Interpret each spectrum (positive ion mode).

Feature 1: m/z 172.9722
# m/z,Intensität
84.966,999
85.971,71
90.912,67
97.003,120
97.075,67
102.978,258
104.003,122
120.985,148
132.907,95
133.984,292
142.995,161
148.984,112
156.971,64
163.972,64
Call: Likely inorganic or metal-containing ion. Eluted at 134 s.

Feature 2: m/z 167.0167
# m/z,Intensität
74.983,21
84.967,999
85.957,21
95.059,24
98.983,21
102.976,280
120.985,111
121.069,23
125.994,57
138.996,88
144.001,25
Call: Likely inorganic or metal-containing ion. Eluted at 134 s.

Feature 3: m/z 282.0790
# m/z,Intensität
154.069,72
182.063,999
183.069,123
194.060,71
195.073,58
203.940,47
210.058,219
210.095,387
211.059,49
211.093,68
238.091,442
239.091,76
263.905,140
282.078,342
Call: Formula candidates: C13H16NO4S+ 0.64. If right, neutral C13H15NO4S, [M+H]+. If C13H16NO4S+: main product ions: 238.091 C12H16NO2S+, 210.095 C11H16NOS+, 210.058 C10H12NO2S+, 194.060 C13H8NO+, 182.063 C9H12NOS+, 154.069 C8H12NS+. Precursor loses CO2 to 238.091. Eluted at 136 s.

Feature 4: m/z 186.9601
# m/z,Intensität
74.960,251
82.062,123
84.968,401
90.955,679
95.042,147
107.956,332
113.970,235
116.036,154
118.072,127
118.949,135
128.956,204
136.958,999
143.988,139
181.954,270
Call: Likely inorganic or metal-containing ion. A better scan would help confirm this. Eluted at 137 s.

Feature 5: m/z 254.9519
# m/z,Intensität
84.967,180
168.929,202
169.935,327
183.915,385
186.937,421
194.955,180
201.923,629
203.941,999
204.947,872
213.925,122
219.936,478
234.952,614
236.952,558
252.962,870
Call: Likely inorganic or metal-containing ion. Eluted at 137 s.

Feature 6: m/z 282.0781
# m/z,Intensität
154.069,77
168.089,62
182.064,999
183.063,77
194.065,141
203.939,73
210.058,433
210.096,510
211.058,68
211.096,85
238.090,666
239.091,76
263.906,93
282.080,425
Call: Formula candidates: C13H16NO4S+ 0.31. Precursor loses CO2 to 238.090. Eluted at 137 s.

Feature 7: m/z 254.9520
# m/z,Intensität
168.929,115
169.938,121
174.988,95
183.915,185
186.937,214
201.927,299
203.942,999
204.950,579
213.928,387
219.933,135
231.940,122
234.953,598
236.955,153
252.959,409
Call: Likely inorganic or metal-containing ion. A better scan would help confirm this. Eluted at 138 s.

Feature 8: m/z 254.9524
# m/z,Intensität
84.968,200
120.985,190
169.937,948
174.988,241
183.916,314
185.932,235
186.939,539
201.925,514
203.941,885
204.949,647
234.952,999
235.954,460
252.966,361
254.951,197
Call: Likely inorganic or metal-containing ion. A better scan would help confirm this. Eluted at 139 s.

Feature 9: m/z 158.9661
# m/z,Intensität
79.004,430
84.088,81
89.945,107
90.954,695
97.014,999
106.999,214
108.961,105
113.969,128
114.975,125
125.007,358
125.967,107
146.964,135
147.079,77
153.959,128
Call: Likely inorganic or metal-containing ion. Eluted at 139 s.

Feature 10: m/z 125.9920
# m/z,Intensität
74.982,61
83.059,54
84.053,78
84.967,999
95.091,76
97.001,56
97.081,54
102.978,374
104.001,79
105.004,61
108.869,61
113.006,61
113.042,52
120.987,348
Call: Likely inorganic or metal-containing ion. Eluted at 140 s.

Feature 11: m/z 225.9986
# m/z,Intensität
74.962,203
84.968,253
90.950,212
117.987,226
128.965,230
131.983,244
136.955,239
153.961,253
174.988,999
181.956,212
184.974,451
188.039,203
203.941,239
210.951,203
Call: Formula candidates: C9H8NO2S2+ 0.12. Eluted at 140 s.

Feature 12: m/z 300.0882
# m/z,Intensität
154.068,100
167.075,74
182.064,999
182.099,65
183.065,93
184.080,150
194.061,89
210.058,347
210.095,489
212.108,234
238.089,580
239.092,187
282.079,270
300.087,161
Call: Formula candidates: C13H18NO5S+ 0.14. Precursor loses H2O to 282.079. Eluted at 140 s.

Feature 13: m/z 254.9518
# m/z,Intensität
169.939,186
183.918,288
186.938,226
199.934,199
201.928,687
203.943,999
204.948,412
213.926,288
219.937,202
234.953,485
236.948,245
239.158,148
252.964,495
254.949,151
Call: Likely inorganic or metal-containing ion. A better scan would help confirm this. Eluted at 140 s.

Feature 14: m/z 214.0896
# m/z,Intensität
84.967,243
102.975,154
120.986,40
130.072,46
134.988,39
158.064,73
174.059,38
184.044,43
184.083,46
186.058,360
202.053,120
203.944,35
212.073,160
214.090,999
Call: Best ion formula, uncertain: C10H16NO2S+. Eluted at 142 s.

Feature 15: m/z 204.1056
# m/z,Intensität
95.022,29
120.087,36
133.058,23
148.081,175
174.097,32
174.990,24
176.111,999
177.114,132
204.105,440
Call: Formula candidates: C9H18NO2S+ 0.45. Precursor loses CO to 176.111. Eluted at 143 s.

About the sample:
MS platform: impact
Run type: standard
Method: aqueous extract, LC-MS positive
Material: standard mix: sulfamethazine, sulfadimethoxine, sulfachloropyridazine, coumarin-314, sulfamethizole, amitriptyline
Title: Leishmania major ear infection Apr 2017
Tags: cutaneous leishmaniasis, ear
